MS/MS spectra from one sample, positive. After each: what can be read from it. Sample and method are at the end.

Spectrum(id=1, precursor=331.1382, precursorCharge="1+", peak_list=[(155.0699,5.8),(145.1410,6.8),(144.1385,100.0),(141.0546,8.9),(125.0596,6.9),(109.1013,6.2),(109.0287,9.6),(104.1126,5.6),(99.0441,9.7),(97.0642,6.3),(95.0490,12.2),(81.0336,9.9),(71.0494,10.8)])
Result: Small ions: 144.1385 C8H18NO+, 141.0546 C7H9O3+, 125.0596 C7H9O2+, 109.1013 C8H13+, 109.0287 C6H5O2+, 99.0441 C5H7O2+, 95.0490 C6H7O+, 81.0336 C5H5O+, 71.0494 C4H7O+. No confident formula. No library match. Retention 4.1 min.

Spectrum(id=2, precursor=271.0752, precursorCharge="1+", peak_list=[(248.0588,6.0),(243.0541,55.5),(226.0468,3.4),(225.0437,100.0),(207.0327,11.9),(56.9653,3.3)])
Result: Likely siloxane background ion. Confidence 0.95. Retention 4.2 min.

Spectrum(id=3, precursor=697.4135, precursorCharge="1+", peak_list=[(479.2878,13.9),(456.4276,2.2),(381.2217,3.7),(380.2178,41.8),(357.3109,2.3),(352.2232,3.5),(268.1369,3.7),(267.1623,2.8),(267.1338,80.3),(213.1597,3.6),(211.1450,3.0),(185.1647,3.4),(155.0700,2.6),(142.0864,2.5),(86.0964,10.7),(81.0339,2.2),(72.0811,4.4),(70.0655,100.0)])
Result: Small ions: 86.0964 C5H12N+, 70.0655 C4H8N+. No confident formula. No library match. Retention 4.3 min.

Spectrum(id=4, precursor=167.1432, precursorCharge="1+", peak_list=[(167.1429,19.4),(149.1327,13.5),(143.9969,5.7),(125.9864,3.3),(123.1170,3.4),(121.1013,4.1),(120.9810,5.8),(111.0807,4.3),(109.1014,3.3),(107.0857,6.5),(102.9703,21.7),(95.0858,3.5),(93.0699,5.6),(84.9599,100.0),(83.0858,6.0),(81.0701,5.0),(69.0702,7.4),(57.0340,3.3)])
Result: The ion is C11H19O+. Much of the strong signal is not assigned to this ion. Retention 4.3 min.

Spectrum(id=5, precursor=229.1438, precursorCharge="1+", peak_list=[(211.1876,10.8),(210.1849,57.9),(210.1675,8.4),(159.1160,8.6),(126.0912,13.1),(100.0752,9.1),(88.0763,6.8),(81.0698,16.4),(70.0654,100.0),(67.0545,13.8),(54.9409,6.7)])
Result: Small ions: 81.0698 C6H9+, 70.0654 C4H8N+, 67.0545 C5H7+. No confident formula. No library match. Retention 4.0 min.

Spectrum(id=6, precursor=367.1597, precursorCharge="1+", peak_list=[(159.0660,10.5,"C7H11O4+"),(155.0704,100.0,"C8H11O3+"),(141.0544,41.2,"C7H9O3+"),(127.0390,26.4,"C6H7O3+"),(125.0596,10.4,"C7H9O2+"),(113.0592,7.8,"C6H9O2+"),(109.0283,11.2,"C6H5O2+"),(105.9332,5.7),(99.0440,63.2,"C5H7O2+"),(95.0490,23.4,"C6H7O+"),(87.0441,8.6,"C4H7O2+"),(85.0286,38.4,"C4H5O2+"),(81.0335,9.4,"C5H5O+"),(75.0444,23.9,"C3H7O2+"),(59.0497,9.1,"C3H7O+")])
Result: Best ion formula, uncertain: C15H27O10+. Confidence 0.88. Retention 4.2 min.

Spectrum(id=7, precursor=141.0546, precursorCharge="1+", peak_list=[(141.0547,75.6,"C7H9O3+ (precursor)"),(131.9743,15.0),(118.9676,8.6),(113.9636,41.7),(113.0597,46.3,"C6H9O2+ loss of CO"),(111.0442,11.1,"C6H7O2+ loss of CH2O"),(109.0285,100.0,"C6H5O2+ loss of CH4O"),(95.0492,11.7,"C6H7O+ loss of CH2O2"),(90.9478,19.8),(85.0649,17.0,"C5H9O+ loss of C2O2"),(81.0337,71.2,"C5H5O+ loss of C2H4O2"),(74.0967,64.7),(72.9374,40.1),(71.0495,24.4,"C4H7O+ loss of C3H2O2"),(67.9352,13.5),(56.9427,10.0),(55.0183,11.3,"C3H3O+ loss of C4H6O2"),(53.0391,33.0,"C4H5+ loss of C3H4O3")])
Result: Ion C7H9O3+, likely [M+H]+ of C7H8O3; structure open. Confidence 0.80. Retention 4.0 min.

Spectrum(id=8, precursor=194.1177, precursorCharge="1+", peak_list=[(194.1176,100.0,"C11H16NO2+ (precursor)"),(135.0441,64.2,"C8H7O2+ loss of C3H9N"),(107.0493,2.7,"C7H7O+ loss of C4H9NO"),(84.9596,1.4),(71.9521,1.4),(58.9609,1.3),(58.0656,18.0,"C3H8N+")])
Result: [M]+ of C11H16NO2; best candidate, uncertain: (4-carboxyphenyl)methyl-trimethylazanium, C[N+](C)(C)Cc1ccc(C(=O)O)cc1. Confidence 0.57. Retention 4.3 min.
Ranked candidates for C11H16NO2 [M]+: (4-carboxyphenyl)methyl-trimethylazanium, C[N+](C)(C)Cc1ccc(C(=O)O)cc1 (57%); (3-carboxyphenyl)methyl-trimethylazanium, C[N+](C)(C)Cc1cccc(C(=O)O)c1 (6%); not listed (37%)

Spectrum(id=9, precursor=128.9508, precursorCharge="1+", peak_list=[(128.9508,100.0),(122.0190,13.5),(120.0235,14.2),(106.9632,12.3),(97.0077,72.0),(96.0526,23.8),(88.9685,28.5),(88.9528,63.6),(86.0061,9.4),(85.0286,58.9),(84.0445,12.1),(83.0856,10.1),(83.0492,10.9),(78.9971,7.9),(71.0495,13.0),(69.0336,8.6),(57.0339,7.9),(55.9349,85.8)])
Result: Likely inorganic or metal-containing ion. This scan alone may not settle the call. Confidence 0.78. Retention 4.1 min.

Spectrum(id=10, precursor=345.1538, precursorCharge="1+", peak_list=[(345.1559,25.0,"C16H25O8+ (precursor)"),(217.1078,24.2,"C10H17O5+"),(173.0810,61.5,"C8H13O4+"),(155.0703,100.0,"C8H11O3+"),(152.1908,2.6),(141.0548,3.3),(127.0751,3.5),(113.0597,4.6,"C6H9O2+"),(111.0804,3.3),(111.0440,25.0,"C6H7O2+"),(101.0600,11.2,"C5H9O2+"),(99.0442,4.4,"C5H7O2+"),(95.0494,3.7),(85.8981,2.4),(83.0493,5.7,"C5H7O+"),(81.0335,4.1,"C5H5O+"),(75.0442,3.7),(55.0546,4.0)])
Result: Best ion formula, uncertain: C16H25O8+. Confidence 0.67. Retention 4.3 min.

Spectrum(id=11, precursor=442.3371, precursorCharge="1+", peak_list=[(175.1335,11.6,"C9H19O3+"),(130.1034,5.3),(117.0913,42.3,"C6H13O2+"),(116.9801,5.1),(109.0286,5.1,"C6H5O2+"),(99.0441,5.2,"C5H7O2+"),(89.0599,5.4,"C4H9O2+"),(81.0335,4.9,"C5H5O+"),(59.0496,100.0,"C3H7O+")])
Result: [M+NH4]+ of C21H44O8, probably PPG (7), CC(O)COC(C)COC(C)COC(C)COC(C)COC(C)COC(C)CO. Confidence 0.83. Retention 4.2 min.
Ranked candidates for C21H44O8 [M+NH4]+: PPG (7), CC(O)COC(C)COC(C)COC(C)COC(C)COC(C)COC(C)CO (83%); CC(O)COCC(C)OCC(C)OCC(C)OCC(C)OCC(C)OCC(C)O (3%); not listed (14%)

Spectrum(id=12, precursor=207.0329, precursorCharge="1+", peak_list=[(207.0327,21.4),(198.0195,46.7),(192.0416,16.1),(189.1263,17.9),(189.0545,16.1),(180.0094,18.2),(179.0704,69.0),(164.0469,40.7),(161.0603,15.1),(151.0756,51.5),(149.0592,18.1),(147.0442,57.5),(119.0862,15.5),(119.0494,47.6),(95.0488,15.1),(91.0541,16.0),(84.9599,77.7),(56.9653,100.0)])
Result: Reads as calcium adduct ion (CaC9H11O3+). Confidence 0.65. Retention 4.2 min.

Spectrum(id=13, precursor=171.1491, precursorCharge="1+", peak_list=[(171.1495,100.0,"C9H19N2O+ (precursor)"),(148.9774,33.5),(148.0188,3.5),(130.9665,10.5),(125.9613,4.3),(107.9506,4.9),(97.0073,3.9),(89.9401,4.7),(89.0711,99.7,"C3H9N2O+ loss of C6H10"),(88.9526,6.5),(83.0857,15.5,"C6H11+ loss of C3H8N2O"),(72.0810,15.6,"C4H10N+ loss of C5H9NO"),(72.0447,68.0,"C3H6NO+ loss of C6H13N"),(55.0548,11.0,"C4H7+")])
Result: [M+H]+ of C9H18N2O; best candidate, uncertain: 3-Cyclohexyl-1,1-dimethylurea, CN(C)C(=O)NC1CCCCC1. Confidence 0.58. Retention 3.8 min.
Ranked candidates for C9H18N2O [M+H]+: 3-Cyclohexyl-1,1-dimethylurea, CN(C)C(=O)NC1CCCCC1 (58%); not listed (42%)

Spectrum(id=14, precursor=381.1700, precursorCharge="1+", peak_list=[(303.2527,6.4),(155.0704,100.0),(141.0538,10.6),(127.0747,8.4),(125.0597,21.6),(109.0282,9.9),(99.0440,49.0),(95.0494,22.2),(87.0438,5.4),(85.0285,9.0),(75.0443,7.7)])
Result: Small ions: 155.0704 C8H11O3+, 125.0597 C7H9O2+, 109.0282 C6H5O2+, 99.0440 C5H7O2+, 95.0494 C6H7O+, 87.0438 C4H7O2+, 85.0285 C4H5O2+, 75.0443 C3H7O2+. No confident formula. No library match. Retention 4.2 min.

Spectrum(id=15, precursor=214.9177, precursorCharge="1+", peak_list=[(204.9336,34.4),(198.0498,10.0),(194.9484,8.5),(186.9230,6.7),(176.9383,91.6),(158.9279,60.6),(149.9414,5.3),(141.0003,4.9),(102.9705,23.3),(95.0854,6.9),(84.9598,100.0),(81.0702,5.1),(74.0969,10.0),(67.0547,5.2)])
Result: Likely inorganic or metal-containing ion. Confidence 0.80. Retention 4.3 min.

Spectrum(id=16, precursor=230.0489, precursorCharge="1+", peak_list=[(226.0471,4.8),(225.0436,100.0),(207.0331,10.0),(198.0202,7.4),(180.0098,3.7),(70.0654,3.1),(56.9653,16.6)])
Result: Likely siloxane background ion. Confidence 0.95. Retention 4.2 min.

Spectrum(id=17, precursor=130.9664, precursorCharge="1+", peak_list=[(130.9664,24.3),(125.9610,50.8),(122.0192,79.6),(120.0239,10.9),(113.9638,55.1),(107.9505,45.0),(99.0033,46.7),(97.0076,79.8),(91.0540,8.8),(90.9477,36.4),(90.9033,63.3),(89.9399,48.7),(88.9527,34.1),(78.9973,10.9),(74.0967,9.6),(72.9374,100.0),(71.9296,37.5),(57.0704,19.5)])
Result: Reads as iron adduct ion (FeC2H5NO2+). Confidence 0.97. Retention 4.1 min.

Spectrum(id=18, precursor=159.0653, precursorCharge="1+", peak_list=[(159.0654,98.8,"C7H11O4+ (precursor)"),(144.0939,14.7),(131.0856,35.9),(127.0391,33.6,"C6H7O3+ loss of CH4O"),(125.0026,46.0),(117.9598,37.8),(113.9641,14.5),(109.0288,16.5,"C6H5O2+ loss of CH6O2"),(99.0442,70.6,"C5H7O2+ loss of C2H4O2"),(97.0286,17.9,"C5H5O2+ loss of C2H6O2"),(97.0078,15.2),(85.0283,28.1,"C4H5O2+ loss of C3H6O2"),(81.0336,53.1,"C5H5O+ loss of C2H6O3"),(71.0495,38.1,"C4H7O+ loss of C3H4O3"),(69.0339,52.9,"C4H5O+ loss of C3H6O3"),(61.0290,32.6,"C2H5O2+ loss of C5H6O2"),(57.0340,100.0,"C3H5O+"),(55.9350,17.5)])
Result: [M+H-H2O]+ of C7H12O5; a weak lead is 4-methoxy-6,8-dioxabicyclo[3.2.1]octane-2,3-diol, COC1C2OCC(O2)C(O)C1O or something close to it. Confidence 0.50. Retention 4.2 min.
Ranked candidates for C7H12O5 [M+H-H2O]+: 4-methoxy-6,8-dioxabicyclo[3.2.1]octane-2,3-diol, COC1C2OCC(O2)C(O)C1O (35%); 3-methoxy-6,8-dioxabicyclo[3.2.1]octane-2,4-diol, COC1C(O)C2COC(O2)C1O (6%); 2-methoxy-6,8-dioxabicyclo[3.2.1]octane-3,4-diol, COC1C2COC(O2)C(O)C1O (4%); not listed (55%)

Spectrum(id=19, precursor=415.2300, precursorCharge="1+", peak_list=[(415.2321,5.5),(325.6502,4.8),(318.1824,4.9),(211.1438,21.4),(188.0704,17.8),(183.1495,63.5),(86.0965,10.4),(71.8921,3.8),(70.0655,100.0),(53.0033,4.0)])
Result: Small ions: 86.0965 C5H12N+, 70.0655 C4H8N+. No confident formula. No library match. Retention 3.9 min.

Spectrum(id=20, precursor=199.0964, precursorCharge="1+", peak_list=[(199.0961,83.7,"C10H15O4+ (precursor)"),(176.9810,6.1),(164.0073,4.5),(141.0546,68.2,"C7H9O3+ loss of C3H6O"),(140.0467,9.8),(136.8494,4.6),(125.0603,4.4,"C7H9O2+ loss of C3H6O2"),(125.0025,9.3),(109.0285,18.8,"C6H5O2+ loss of C4H10O2"),(100.0757,28.6),(95.0493,10.9,"C6H7O+"),(91.0543,44.0,"C7H7+"),(81.0336,9.6,"C5H5O+"),(74.0967,100.0),(72.0812,22.1),(69.0701,4.5,"C5H9+"),(59.0496,91.7,"C3H7O+"),(55.0548,4.7,"C4H7+")])
Result: Ion C10H15O4+, likely [M+H]+ of C10H14O4; structure open. Confidence 0.80. Retention 3.9 min.

Spectrum(id=21, precursor=310.2373, precursorCharge="1+", peak_list=[(310.2368,100.0,"C18H32NO3+ (precursor)"),(293.2301,5.1),(292.2262,47.3,"C18H30NO2+ loss of H2O"),(245.1047,5.8),(156.0770,38.4),(156.0114,29.2),(108.0442,15.0,"C6H6NO+"),(85.0284,26.7,"C4H5O2+"),(80.0495,4.2,"C5H6N+"),(55.0167,2.7)])
Result: The ion is C18H32NO3+. This scan alone may not settle the call. Confidence 0.95. Retention 3.9 min.

Spectrum(id=22, precursor=239.1255, precursorCharge="1+", peak_list=[(239.1254,100.0,"C11H20NaO4+ (precursor)"),(225.1360,5.8),(183.1176,6.2),(89.0598,6.6,"C4H9O2+"),(84.9598,11.8),(83.0494,13.0,"C5H7O+"),(81.0701,7.0,"C6H9+"),(67.0546,6.6,"C5H7+")])
Result: Ion C11H20NaO4+, likely [M+Na]+ of C11H20O4; structure open. Confidence 0.74. Retention 4.1 min.
Ranked candidates for C11H20O4 [M+Na]+: Undecanedioic acid, O=C(O)CCCCCCCCCC(=O)O (38%); dimethyl 2,2-dipropylpropanedioate, CCCC(CCC)(C(=O)OC)C(=O)OC (4%); 10-Methoxy-10-oxodecanoic acid, COC(=O)CCCCCCCCC(=O)O (3%); not listed (55%)

Spectrum(id=23, precursor=207.0652, precursorCharge="1+", peak_list=[(207.0649,100.0,"C11H11O4+ (precursor)"),(192.0420,8.3,"C10H8O4+•"),(179.0700,44.3,"C10H11O3+ loss of CO"),(177.0067,7.0),(168.9062,7.6),(165.1141,7.4),(164.0470,40.1,"C9H8O3+•"),(151.0755,25.0,"C9H11O2+ loss of C2O2"),(149.0600,27.4,"C9H9O2+ loss of C2H2O2"),(147.0445,31.0,"C9H7O2+ loss of C2H4O2"),(137.0604,7.1,"C8H9O2+ loss of C3H2O2"),(136.0523,7.3,"C8H8O2+•"),(133.1011,7.9),(121.0653,7.3,"C8H9O+ loss of C3H2O3"),(119.0493,15.4,"C8H7O+ loss of C3H4O3"),(93.0703,8.6,"C7H9+"),(91.0542,13.5,"C7H7+"),(84.9600,52.4)])
Result: Ion C11H11O4+, likely [M+H]+ of C11H10O4; structure open. Confidence 0.92. Retention 4.0 min.

Spectrum(id=24, precursor=185.0809, precursorCharge="1+", peak_list=[(185.0816,58.6,"C9H13O4+ (precursor)"),(163.1149,10.2),(162.0078,21.8),(157.1019,7.1),(148.1407,7.2),(143.9967,8.7),(141.0551,6.2,"C7H9O3+ loss of C2H4O"),(127.0389,29.5,"C6H7O3+ loss of C3H6O"),(111.0440,7.0,"C6H7O2+ loss of C3H6O2"),(109.0286,31.2,"C6H5O2+ loss of C3H8O2"),(102.9703,7.7),(97.0285,29.4,"C5H5O2+ loss of C4H8O2"),(95.0492,6.1,"C6H7O+ loss of C3H6O3"),(84.9598,100.0),(81.0336,30.9,"C5H5O+"),(73.0287,10.6,"C3H5O2+"),(59.9850,5.7),(59.0496,37.1,"C3H7O+")])
Result: The ion is C9H13O4+. Confidence 1.00. Retention 4.1 min.

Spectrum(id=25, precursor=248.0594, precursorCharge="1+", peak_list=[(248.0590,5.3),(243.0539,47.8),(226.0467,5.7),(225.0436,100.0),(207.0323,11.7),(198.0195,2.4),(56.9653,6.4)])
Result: Likely siloxane background ion. Confidence 0.95. Retention 4.2 min.

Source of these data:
Organism or sample type: Homo sapiens
Instrument: Q Exactive
Study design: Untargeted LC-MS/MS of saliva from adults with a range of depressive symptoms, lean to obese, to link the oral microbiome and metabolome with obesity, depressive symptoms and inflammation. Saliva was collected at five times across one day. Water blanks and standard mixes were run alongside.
Sample: material: saliva; extract: 80% methanol; time: 10:00 h
Study: SEED - Saliva Dataset
Tags: saliva, human, SEED
